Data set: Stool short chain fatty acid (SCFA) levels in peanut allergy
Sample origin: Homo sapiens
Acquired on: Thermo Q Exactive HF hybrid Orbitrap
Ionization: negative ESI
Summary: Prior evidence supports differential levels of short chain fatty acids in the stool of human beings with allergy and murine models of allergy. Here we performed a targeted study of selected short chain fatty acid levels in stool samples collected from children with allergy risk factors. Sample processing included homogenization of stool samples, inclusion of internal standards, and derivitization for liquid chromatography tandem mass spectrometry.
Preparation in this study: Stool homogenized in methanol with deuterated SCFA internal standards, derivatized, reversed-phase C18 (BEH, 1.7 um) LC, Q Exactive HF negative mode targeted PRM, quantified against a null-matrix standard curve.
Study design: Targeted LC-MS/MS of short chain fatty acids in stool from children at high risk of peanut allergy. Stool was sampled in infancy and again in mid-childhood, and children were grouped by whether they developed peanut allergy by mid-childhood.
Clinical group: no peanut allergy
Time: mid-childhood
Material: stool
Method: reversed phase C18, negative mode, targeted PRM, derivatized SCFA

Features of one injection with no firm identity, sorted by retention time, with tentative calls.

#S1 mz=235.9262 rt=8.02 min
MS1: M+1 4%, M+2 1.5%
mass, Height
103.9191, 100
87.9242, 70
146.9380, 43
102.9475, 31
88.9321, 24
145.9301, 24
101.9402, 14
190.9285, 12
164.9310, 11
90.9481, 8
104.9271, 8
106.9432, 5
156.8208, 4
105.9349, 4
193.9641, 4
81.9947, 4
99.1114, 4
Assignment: Likely inorganic or metal-containing ion.

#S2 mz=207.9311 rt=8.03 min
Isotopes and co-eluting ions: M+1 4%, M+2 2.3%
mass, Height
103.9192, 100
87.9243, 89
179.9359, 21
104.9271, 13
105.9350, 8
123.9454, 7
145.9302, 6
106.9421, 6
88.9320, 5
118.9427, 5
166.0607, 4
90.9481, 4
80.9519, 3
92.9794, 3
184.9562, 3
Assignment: Likely inorganic or metal-containing ion.

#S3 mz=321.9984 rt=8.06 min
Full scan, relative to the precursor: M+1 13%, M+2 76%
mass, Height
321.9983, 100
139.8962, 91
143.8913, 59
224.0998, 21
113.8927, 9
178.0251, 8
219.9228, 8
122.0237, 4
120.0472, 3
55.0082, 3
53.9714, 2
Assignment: Likely inorganic or metal-containing ion.

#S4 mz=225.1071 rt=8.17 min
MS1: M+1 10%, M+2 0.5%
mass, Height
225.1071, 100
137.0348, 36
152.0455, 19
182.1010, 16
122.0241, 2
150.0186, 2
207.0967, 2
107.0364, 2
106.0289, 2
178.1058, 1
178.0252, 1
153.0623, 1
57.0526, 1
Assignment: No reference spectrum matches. Formula: undetermined. Mass differences fit HNCO to 182.1010.

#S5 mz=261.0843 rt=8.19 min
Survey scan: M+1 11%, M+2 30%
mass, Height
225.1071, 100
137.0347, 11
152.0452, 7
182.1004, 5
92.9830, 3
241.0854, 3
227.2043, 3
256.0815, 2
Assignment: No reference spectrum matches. Candidate ion formulas, none certain: C16H15ClF- (40% of fragment height). Mass differences fit HCl to 225.1071.

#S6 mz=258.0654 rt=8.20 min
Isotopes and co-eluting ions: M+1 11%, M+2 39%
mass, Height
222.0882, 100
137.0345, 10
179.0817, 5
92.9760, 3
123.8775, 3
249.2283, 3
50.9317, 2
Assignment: C10H13ClN3O3-; most likely C10H13N3O3 as [M+Cl]-. No structure assigned. This ion alone may not settle the call.

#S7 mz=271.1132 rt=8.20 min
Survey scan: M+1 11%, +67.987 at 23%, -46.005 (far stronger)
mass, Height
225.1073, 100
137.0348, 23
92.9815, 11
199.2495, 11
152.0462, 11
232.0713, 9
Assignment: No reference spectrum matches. Formula: undetermined. Mass differences fit CH2O2 to 225.1073.

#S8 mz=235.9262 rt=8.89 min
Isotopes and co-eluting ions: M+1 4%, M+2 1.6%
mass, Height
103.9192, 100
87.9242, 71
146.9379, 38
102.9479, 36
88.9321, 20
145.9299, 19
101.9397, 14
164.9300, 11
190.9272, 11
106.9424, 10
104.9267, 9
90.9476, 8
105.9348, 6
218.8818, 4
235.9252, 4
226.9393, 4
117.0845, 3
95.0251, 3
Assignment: Likely inorganic or metal-containing ion.
